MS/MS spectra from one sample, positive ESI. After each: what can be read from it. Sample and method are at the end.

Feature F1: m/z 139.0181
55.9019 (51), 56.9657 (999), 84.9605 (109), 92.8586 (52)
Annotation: Likely inorganic or metal-containing ion. Confidence 0.65. tR 0.7 min.

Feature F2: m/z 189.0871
56.0504 (657, C3H6N+), 58.0660 (225, C3H8N+), 60.0453 (14), 60.0816 (23), 68.8902 (13), 70.0659 (88, C4H8N+), 74.0609 (55, C3H8NO+), 84.0690 (49), 84.0816 (16), 86.0607 (32), 86.0847 (10), 88.0400 (22), 90.0556 (14), 99.0923 (21), 100.0397 (10), 102.0555 (999, C4H8NO2+), 114.0553 (48, C5H8NO2+), 116.0709 (12), 130.0502 (15), 130.0741 (36), 130.0852 (12), 132.0658 (75, C5H10NO3+), 143.0817 (117, C6H11N2O2+), 145.0975 (22), 146.0444 (16), 160.0609 (61, C6H10NO4+), 189.0872 (210, precursor)
Annotation: Likely formula C7H12N2O4 ([M+H]+, ion C7H13N2O4+). Class: Carboxylic acids and derivatives. Confidence 0.87. tR 0.9 min.
Candidates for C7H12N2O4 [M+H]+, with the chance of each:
37% 2-[3-(carboxymethyl)imidazolidin-1-yl]acetic acid, O=C(O)CN1CCN(CC(=O)O)C1
63% not listed

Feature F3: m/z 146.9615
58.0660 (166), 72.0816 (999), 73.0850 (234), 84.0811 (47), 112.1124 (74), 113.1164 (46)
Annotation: Unknown. tR 0.7 min.

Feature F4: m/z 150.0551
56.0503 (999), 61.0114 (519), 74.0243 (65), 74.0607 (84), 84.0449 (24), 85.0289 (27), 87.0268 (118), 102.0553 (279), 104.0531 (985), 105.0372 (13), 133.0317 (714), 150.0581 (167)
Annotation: Composition C8H8NO2+; not identified further. This ion alone may not settle the call. tR 1.2 min.

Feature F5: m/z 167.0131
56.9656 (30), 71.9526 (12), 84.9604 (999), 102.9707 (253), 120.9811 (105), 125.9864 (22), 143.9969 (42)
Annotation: Likely inorganic or metal-containing ion. Confidence 0.80. tR 0.7 min.

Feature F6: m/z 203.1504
60.0453 (95, C2H6NO+), 68.9650 (75), 70.0660 (999, C4H8N+), 71.0610 (231, C3H7N2+), 72.0817 (96, C4H10N+), 88.0875 (375, C3H10N3+), 106.9237 (40), 111.8471 (40), 114.0554 (56, C5H8NO2+), 115.0873 (68, C5H11N2O+), 116.0711 (497, C5H10NO2+), 132.0656 (112), 158.1291 (167, C7H16N3O+), 160.0601 (81), 172.1083 (74, C7H14N3O2+), 203.1507 (814, precursor)
Annotation: [M+H]+ of C8H18N4O2; best candidate, uncertain: Symmetric dimethylarginine, CN=C(NC)NCCCC(N)C(=O)O. Class: Carboxylic acids and derivatives. Confidence 0.51. tR 0.9 min.
Candidates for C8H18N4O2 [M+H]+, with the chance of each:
51% Symmetric dimethylarginine, CN=C(NC)NCCCC(N)C(=O)O
12% N,N-dimethylarginine, [H]N=C(NCCCC(N)C(=O)O)N(C)C
37% not listed

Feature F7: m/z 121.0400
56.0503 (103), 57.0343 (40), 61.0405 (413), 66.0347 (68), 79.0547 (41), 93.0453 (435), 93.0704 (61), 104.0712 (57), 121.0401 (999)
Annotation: Composition C6H5N2O+; not identified further. tR 1.3 min.

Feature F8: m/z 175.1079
56.0504 (47, C3H6N+), 56.9657 (296), 58.0661 (27), 60.0565 (310), 70.0660 (795, C4H8N+), 71.0501 (18), 72.0451 (34), 72.0815 (41, C4H10N+), 74.0607 (22), 84.0814 (196, C5H10N+), 85.0655 (17), 86.0608 (71, C4H8NO+), 88.0404 (27), 98.0607 (41, C5H8NO+), 102.0556 (49, C4H8NO2+), 111.0921 (20), 112.0762 (999, C6H10NO+), 113.0716 (41, C5H9N2O+), 114.0558 (18), 116.0710 (170, C5H10NO2+), 130.0501 (83, C5H8NO3+), 130.0872 (27), 130.0977 (59), 139.0871 (21), 141.1018 (37), 158.0929 (51), 159.0771 (42, C6H11N2O3+), 175.1075 (47, precursor)
Annotation: Likely formula C7H14N2O3 ([M+H]+, ion C7H15N2O3+). Class: Carboxylic acids and derivatives. Confidence 0.82. tR 1.0 min.

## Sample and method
Instrument: Q Exactive
Run type: pooled QC
Dataset: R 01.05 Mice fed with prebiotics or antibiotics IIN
Keywords: Mice serum, antibiotics, prebiotics
